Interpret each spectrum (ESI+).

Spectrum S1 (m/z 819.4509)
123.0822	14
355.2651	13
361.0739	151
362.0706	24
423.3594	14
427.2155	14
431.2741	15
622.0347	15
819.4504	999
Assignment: Tentatively Soyasaponin III, CC1(C)CC(O)C2(C)CCC3(C)C(=CCC4C5(C)CCC(OC6OC(C(=O)O)C(O)C(O)C6OC6OC(CO)C(O)C(O)C6O)C(C)(CO)C5CCC43C)C2C1 or a related isomer (C42H68O14, [M+Na]+). Class: Prenol lipids. Estimated probability 0.52. RT = 5.5 min.
Structure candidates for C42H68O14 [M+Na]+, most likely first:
  0.52 Soyasaponin III, CC1(C)CC(O)C2(C)CCC3(C)C(=CCC4C5(C)CCC(OC6OC(C(=O)O)C(O)C(O)C6OC6OC(CO)C(O)C(O)C6O)C(C)(CO)C5CCC43C)C2C1
  0.06 CC1(C)CC2C3=CCC4C5(C)CCC(OC6OC(C(=O)O)C(O)C(O)C6OC6OC(CO)C(O)C(O)C6O)C(C)(CO)C5CCC4(C)C3(C)CCC2(C)CC1O
  0.05 CC1(C)CCC2(C(=O)O)CCC3(C)C(CCC4C5(C)CCCC(C)(OC6OC(C(=O)O)C(O)C(O)C6OC6OC(CO)C(O)C(O)C6O)C5CCC43C)C2(C)C1
  0.03 CC1(C)CCC2(CO)C(O)CC3(C)C(=CCC4C5(C)CCC(OC6OC(C(=O)O)C(O)C(O)C6OC6OC(CO)C(O)C(O)C6O)C(C)(C)C5CCC43C)C2C1
  0.34 not listed
Peak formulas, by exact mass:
  819.4504 precursor
  431.2741 C33H35+
  423.3594 C28H48NaO+
  361.0739 C12H18NaO11+
  355.2651 C24H35O2+

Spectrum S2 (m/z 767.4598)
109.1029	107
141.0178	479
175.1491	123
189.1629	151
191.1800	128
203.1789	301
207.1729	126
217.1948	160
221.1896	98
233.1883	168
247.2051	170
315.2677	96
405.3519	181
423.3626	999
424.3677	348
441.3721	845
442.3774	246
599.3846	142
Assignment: [M+H]+ of C41H66O13; probably Soyasaponin IV, CC1(C)CC(O)C2(C)CCC3(C)C(=CCC4C5(C)CCC(OC6OC(C(=O)O)C(O)C(O)C6OC6OCC(O)C(O)C6O)C(C)(CO)C5CCC43C)C2C1 or a near isomer. Estimated probability 0.85. RT = 5.6 min.
Structure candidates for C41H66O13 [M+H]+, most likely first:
  0.31 Soyasaponin IV, CC1(C)CC(O)C2(C)CCC3(C)C(=CCC4C5(C)CCC(OC6OC(C(=O)O)C(O)C(O)C6OC6OCC(O)C(O)C6O)C(C)(CO)C5CCC43C)C2C1
  0.05 CC1(C)CC(O)C2(C)CCC3(C)C(=CCC4C5(C)CCC(OC6OC(C(=O)O)C(O)C(O)C6OC6OC(CO)C(O)C6O)C(C)(CO)C5CCC43C)C2C1
  0.64 not listed
Peak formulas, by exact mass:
  441.3721 C30H49O2+
  423.3626 C30H47O+
  405.3519 C30H45+
  315.2677 C22H35O+
  247.2051 C17H27O+
  221.1896 C15H25O+
  217.1948 C16H25+
  203.1789 C15H23+
  191.1800 C14H23+
  189.1629 C14H21+
  175.1491 C13H19+
  141.0178 C6H5O4+

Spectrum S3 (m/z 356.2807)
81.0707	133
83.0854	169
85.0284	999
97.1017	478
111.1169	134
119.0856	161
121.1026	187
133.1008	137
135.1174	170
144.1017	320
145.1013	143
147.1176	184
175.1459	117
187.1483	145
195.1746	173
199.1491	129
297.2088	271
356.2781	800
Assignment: Composition C20H38NO4+; not identified further. Class: Fatty Acyls. Estimated probability 1.00. RT = 5.6 min.
Peak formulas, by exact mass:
  356.2781 precursor
  195.1746 C13H23O+ loss of C7H15NO3
  187.1483 C14H19+ loss of C6H19NO4
  147.1176 C11H15+
  145.1013 C11H13+
  144.1017 C7H14NO2+
  135.1174 C10H15+
  133.1008 C10H13+
  119.0856 C9H11+
  111.1169 C8H15+
  97.1017 C7H13+
  85.0284 C4H5O2+
  83.0854 C6H11+
  81.0707 C6H9+

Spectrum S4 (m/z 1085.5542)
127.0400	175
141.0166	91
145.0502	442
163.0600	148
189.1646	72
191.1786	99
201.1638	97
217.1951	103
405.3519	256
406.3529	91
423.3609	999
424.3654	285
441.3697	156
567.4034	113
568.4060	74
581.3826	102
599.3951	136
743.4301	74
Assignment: Tentatively CC1=C(O)C(=O)CC(OC2CC(C)(C)CC3C4=CCC5C6(C)CCC(OC7OC(C(=O)O)C(O)C(O)C7OC7OC(CO)C(O)C(O)C7OC7OC(CO)C(O)C(O)C7O)C(C)(CO)C6CCC5(C)C4(C)CCC23C)O1 or a related isomer (C54H84O22, [M+H]+). Class: Prenol lipids. Estimated probability 0.68. RT = 5.6 min.
Structure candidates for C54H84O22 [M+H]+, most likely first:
  0.68 CC1=C(O)C(=O)CC(OC2CC(C)(C)CC3C4=CCC5C6(C)CCC(OC7OC(C(=O)O)C(O)C(O)C7OC7OC(CO)C(O)C(O)C7OC7OC(CO)C(O)C(O)C7O)C(C)(CO)C6CCC5(C)C4(C)CCC23C)O1
  0.07 CC1=C(O)C(=O)CC(OC23CCC(C)(C)CC2C2=CCC4C5(C)CCC(OC6OC(C(=O)O)C(O)C(O)C6OC6OC(CO)C(O)C(O)C6OC6OC(CO)C(O)C(O)C6O)C(C)(CO)C5CCC4(C)C2(C)CC3C)O1
  0.25 not listed
Peak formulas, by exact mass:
  599.3951 C36H55O7+
  423.3609 C30H47O+
  405.3519 C30H45+
  217.1951 C16H25+
  201.1638 C15H21+
  191.1786 C14H23+
  189.1646 C14H21+
  163.0600 C6H11O5+
  145.0502 C6H9O4+
  127.0400 C6H7O3+

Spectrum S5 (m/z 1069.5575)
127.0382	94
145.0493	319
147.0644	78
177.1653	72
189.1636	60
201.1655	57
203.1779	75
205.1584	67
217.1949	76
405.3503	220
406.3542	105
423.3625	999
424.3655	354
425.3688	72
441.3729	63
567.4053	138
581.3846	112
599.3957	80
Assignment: [M+H]+ of C54H84O21; probably Soyasaponin bg, CC1=C(O)C(=O)CC(OC2CC(C)(C)CC3C4=CCC5C6(C)CCC(OC7OC(C(=O)O)C(O)C(O)C7OC7OC(CO)C(O)C(O)C7OC7OC(C)C(O)C(O)C7O)C(C)(CO)C6CCC5(C)C4(C)CCC23C)O1 or a near isomer. Estimated probability 0.72. RT = 5.7 min.
Structure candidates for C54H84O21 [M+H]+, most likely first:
  0.72 Soyasaponin bg, CC1=C(O)C(=O)CC(OC2CC(C)(C)CC3C4=CCC5C6(C)CCC(OC7OC(C(=O)O)C(O)C(O)C7OC7OC(CO)C(O)C(O)C7OC7OC(C)C(O)C(O)C7O)C(C)(CO)C6CCC5(C)C4(C)CCC23C)O1
  0.28 not listed
Peak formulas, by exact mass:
  599.3957 C36H55O7+
  441.3729 C30H49O2+
  423.3625 C30H47O+
  405.3503 C30H45+
  217.1949 C16H25+
  205.1584 C14H21O+
  189.1636 C14H21+
  147.0644 C6H11O4+
  145.0493 C6H9O4+
  127.0382 C6H7O3+

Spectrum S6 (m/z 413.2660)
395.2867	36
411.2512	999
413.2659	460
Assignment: Composition C24H38NaO4+; not identified further. This scan alone may not settle the call. RT = 5.9 min

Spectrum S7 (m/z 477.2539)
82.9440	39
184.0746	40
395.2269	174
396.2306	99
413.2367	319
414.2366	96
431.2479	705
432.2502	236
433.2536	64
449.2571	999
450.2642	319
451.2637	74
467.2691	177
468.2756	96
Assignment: Mass differences fit CH2O2 to 431.2479, CH2O2 + H2O to 413.2367. RT = 6.1 min

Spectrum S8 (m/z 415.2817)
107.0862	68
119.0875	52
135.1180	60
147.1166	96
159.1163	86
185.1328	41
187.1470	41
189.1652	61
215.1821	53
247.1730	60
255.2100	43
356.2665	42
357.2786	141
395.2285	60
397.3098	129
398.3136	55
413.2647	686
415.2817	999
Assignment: Best ion formula, uncertain: C24H40NaO4+. This scan alone may not settle the call. RT = 6.2 min

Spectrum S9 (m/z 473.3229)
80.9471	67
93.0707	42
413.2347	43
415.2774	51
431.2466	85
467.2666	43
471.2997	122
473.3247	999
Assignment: Best ion formula, uncertain: C27H46NaO5+. This scan alone may not settle the call. RT = 6.2 min

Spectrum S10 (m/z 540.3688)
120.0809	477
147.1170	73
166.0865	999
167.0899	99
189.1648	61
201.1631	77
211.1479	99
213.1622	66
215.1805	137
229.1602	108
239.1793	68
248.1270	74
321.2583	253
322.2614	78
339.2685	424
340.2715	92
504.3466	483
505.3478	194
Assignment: [M+H]+ of C33H49NO5, probably Phe-DCA, CC(CCC(=O)NC(Cc1ccccc1)C(=O)O)C1CCC2C3CCC4CC(O)CCC4(C)C3CC(O)C12C. Class: Steroids and steroid derivatives. Estimated probability 0.73. RT = 6.4 min.
Structure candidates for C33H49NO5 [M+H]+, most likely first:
  0.73 Phe-DCA, CC(CCC(=O)NC(Cc1ccccc1)C(=O)O)C1CCC2C3CCC4CC(O)CCC4(C)C3CC(O)C12C
  0.04 Phenylalanine conjugated chenodeoxycholic acid, CC(CCC(=O)NC(Cc1ccccc1)C(=O)O)C1CCC2C3C(O)CC4CC(O)CCC4(C)C3CCC12C
  0.23 not listed
Peak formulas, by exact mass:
  504.3466 C33H46NO3+ loss of 2 H2O
  339.2685 C24H35O+
  321.2583 C24H33+
  239.1793 C18H23+
  215.1805 C16H23+
  211.1479 C16H19+
  201.1631 C15H21+
  189.1648 C14H21+
  166.0865 C9H12NO2+ (*NC(Cc1ccccc1)C(=O)O)
  147.1170 C11H15+
  120.0809 C8H10N+ phenylalanine immonium

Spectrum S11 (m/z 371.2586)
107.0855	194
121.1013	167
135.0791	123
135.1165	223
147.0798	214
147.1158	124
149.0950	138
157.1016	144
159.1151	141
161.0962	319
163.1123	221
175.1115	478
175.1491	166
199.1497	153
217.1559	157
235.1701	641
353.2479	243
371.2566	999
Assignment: [M+H]+ of C24H34O3, probably 3-oxochola-4,6-dien-24-oate, CC(CCC(=O)O)C1CCC2C3C=CC4=CC(=O)CCC4(C)C3CCC12C. Class: Steroids and steroid derivatives. Estimated probability 0.84. RT = 6.6 min.
Structure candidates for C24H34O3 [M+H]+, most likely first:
  0.84 3-oxochola-4,6-dien-24-oate, CC(CCC(=O)O)C1CCC2C3C=CC4=CC(=O)CCC4(C)C3CCC12C
  0.03 C=CCC1CC2=CC(=O)CCC2(C)C2CCC3(C)C(CC(=O)O)CCC3C12
  0.13 not listed
Peak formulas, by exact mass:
  371.2566 precursor
  353.2479 C24H33O2+ loss of H2O
  235.1701 C15H23O2+ loss of C9H12O
  175.1491 C13H19+ loss of C11H16O3
  175.1115 C12H15O+ loss of C12H20O2
  163.1123 C11H15O+
  161.0962 C11H13O+
  157.1016 C12H13+
  147.0798 C10H11O+
  135.1165 C10H15+
  121.1013 C9H13+
  107.0855 C8H11+

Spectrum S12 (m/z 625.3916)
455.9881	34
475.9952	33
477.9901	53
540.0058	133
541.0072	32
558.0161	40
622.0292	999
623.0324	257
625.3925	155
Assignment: Best ion formula, uncertain: C34H57O10+. This spectrum alone may not be enough to confirm it. Some main peaks are unassigned, so the spectrum may be mixed. RT = 6.8 min

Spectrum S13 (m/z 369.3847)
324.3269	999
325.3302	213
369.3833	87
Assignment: Tentatively Stearamidopropyl dimethylamine, CCCCCCCCCCCCCCCCCC(=O)NCCCN(C)C or a related isomer (C23H48N2O, [M+H]+). Class: Fatty Acyls. Estimated probability 0.69. RT = 7.3 min.
Structure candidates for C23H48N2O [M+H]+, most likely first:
  0.69 Stearamidopropyl dimethylamine, CCCCCCCCCCCCCCCCCC(=O)NCCCN(C)C
  0.05 N-[3-(dimethylamino)propyl]-16-methylheptadecanamide, CC(C)CCCCCCCCCCCCCCC(=O)NCCCN(C)C
  0.26 not listed
Peak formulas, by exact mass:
  369.3833 precursor
  324.3269 C21H42NO+ loss of C2H7N

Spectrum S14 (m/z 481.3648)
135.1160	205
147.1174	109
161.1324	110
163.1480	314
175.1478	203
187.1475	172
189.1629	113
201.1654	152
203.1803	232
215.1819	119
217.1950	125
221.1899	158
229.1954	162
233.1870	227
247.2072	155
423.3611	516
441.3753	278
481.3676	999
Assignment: Ion C30H50NaO3+, likely [M+Na]+ of C30H50O3; structure open. Estimated probability 0.85. RT = 7.4 min.
Peak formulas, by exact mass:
  481.3676 precursor
  233.1870 C14H26NaO+
  229.1954 C17H25+
  221.1899 C15H25O+
  217.1950 C16H25+
  203.1803 C15H23+
  187.1475 C14H19+
  175.1478 C13H19+
  163.1480 C12H19+
  161.1324 C12H17+
  147.1174 C11H15+
  135.1160 C10H15+

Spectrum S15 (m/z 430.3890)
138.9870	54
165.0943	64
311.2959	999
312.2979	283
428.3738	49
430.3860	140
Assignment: Composition C25H52NO4+; not identified further. This scan alone may not settle the call. Estimated probability 0.94. RT = 7.5 min.
Peak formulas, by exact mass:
  430.3860 precursor
  311.2959 C20H39O2+ loss of C5H13NO2

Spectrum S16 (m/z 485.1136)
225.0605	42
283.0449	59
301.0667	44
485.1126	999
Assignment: Likely siloxane background ion. This scan alone may not settle the call. Estimated probability 0.93. RT = 7.9 min

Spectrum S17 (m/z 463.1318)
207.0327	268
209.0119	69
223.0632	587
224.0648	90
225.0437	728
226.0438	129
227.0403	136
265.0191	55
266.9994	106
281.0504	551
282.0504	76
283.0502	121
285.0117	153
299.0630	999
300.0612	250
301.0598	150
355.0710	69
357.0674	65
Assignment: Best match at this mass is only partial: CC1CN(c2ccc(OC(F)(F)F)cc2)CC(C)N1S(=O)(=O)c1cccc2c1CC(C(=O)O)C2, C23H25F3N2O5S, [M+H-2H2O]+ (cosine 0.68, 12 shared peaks). RT = 7.9 min

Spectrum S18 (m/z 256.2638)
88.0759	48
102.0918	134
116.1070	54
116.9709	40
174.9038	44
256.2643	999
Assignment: Ion C16H34NO+, likely [M+H]+ of C16H33NO; structure open. Estimated probability 0.87. RT = 7.9 min.
Peak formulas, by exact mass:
  256.2643 precursor
  116.1070 C6H14NO+ loss of C10H20
  102.0918 C5H12NO+ loss of C11H22
  88.0759 C4H10NO+ loss of C12H24

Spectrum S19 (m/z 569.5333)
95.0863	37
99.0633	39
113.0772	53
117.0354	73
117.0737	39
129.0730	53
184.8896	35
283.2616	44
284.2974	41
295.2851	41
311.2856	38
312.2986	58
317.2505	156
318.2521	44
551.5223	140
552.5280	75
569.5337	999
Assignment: Likely inorganic or metal-containing ion. This scan alone may not settle the call. Estimated probability 0.78. RT = 8.5 min

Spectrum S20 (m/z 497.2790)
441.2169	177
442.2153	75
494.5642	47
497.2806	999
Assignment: Ion C28H43NaO4P+, likely [M+Na]+ of C28H43O4P; structure open. This ion alone may not settle the call. Estimated probability 0.84. RT = 8.5 min.
Peak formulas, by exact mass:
  497.2806 precursor
  441.2169 C24H35NaO4P+ loss of C4H8

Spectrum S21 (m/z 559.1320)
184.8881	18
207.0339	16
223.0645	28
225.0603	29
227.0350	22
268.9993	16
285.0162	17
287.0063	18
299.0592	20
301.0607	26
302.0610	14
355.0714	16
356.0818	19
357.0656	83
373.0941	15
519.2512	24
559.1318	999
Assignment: Likely siloxane background ion. This scan alone may not settle the call. Estimated probability 0.93. RT = 8.5 min

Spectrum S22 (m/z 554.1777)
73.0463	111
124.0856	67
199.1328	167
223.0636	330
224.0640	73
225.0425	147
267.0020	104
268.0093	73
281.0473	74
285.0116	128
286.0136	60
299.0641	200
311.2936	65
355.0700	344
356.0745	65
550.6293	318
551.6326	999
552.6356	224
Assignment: Likely siloxane background ion. Estimated probability 0.95. RT = 8.5 min

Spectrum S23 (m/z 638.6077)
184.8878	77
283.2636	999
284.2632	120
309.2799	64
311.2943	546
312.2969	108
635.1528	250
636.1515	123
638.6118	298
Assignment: Best ion formula, uncertain: C40H80NO4+. Estimated probability 0.85. RT = 9.1 min.
Peak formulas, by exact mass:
  638.6118 precursor
  311.2943 C20H39O2+
  309.2799 C20H37O2+
  283.2636 C18H35O2+

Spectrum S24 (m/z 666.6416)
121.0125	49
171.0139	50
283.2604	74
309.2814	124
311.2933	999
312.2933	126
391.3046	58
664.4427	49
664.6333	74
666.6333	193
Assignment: Candidate ion formulas, none certain: C42H84NO4+ (32% of fragment height). RT = 9.1 min

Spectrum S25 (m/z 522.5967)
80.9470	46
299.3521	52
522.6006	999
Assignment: Composition C36H76N+; not identified further. This scan alone may not settle the call. RT = 9.1 min

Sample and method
Source: Acinonyx jubatus
MS platform: maXis
Extract: 50% methanol
Material: feces
Treatment: beef-only diet
Method: C18 UHPLC, maXis Q-TOF, positive mode
Dataset: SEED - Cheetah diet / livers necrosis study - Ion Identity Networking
